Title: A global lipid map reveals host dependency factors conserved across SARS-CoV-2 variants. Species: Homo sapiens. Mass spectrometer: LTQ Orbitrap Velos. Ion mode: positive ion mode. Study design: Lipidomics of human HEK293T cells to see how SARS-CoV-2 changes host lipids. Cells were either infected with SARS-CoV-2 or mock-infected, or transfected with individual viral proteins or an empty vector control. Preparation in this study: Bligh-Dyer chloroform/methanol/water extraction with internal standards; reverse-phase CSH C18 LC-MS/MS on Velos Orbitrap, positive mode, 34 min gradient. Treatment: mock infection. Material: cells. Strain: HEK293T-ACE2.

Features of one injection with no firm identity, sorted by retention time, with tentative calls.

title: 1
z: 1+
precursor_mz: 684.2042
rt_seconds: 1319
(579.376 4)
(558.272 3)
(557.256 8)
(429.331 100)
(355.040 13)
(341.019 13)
Reads as siloxane background ion. A better scan would help confirm this. (p = 0.93)

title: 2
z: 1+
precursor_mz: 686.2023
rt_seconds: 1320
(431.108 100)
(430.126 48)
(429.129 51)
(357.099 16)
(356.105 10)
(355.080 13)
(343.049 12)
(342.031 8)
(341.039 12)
Reads as siloxane background ion. A better scan would help confirm this. (p = 0.93)

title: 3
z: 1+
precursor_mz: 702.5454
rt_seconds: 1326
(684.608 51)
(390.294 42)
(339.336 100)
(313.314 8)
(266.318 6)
Best ion formula, uncertain: C39H77NO7P+. A better scan would help confirm this. Some main peaks are unassigned, so the spectrum may be mixed.

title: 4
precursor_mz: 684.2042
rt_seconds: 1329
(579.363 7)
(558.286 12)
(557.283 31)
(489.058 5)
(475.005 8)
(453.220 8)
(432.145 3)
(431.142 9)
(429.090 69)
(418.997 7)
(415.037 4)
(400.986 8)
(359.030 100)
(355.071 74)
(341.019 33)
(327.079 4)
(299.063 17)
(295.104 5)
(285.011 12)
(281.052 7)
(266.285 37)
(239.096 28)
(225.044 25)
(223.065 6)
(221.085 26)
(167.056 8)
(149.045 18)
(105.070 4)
Reads as siloxane background ion. (p = 0.95)

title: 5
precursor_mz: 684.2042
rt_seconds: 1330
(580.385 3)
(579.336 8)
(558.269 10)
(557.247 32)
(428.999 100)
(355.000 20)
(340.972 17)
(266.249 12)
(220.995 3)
Reads as siloxane background ion. A better scan would help confirm this. (p = 0.93)

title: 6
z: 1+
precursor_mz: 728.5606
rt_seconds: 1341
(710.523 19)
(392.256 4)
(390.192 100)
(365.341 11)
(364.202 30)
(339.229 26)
Best ion formula, uncertain: C41H79NO7P+.

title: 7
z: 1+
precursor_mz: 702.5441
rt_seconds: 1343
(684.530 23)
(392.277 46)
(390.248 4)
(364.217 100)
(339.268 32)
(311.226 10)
Best ion formula, uncertain: C39H77NO7P+. (p = 0.61).
Peak assignments: 364.217 C21H33O3P+•; 339.268 C17H40O4P+

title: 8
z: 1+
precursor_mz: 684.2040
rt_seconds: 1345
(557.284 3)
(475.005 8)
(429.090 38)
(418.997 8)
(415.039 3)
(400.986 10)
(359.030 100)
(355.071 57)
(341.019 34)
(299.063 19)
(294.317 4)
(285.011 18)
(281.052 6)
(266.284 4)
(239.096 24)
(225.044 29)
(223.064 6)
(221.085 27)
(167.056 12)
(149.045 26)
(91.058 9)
Reads as siloxane background ion. (p = 0.95)
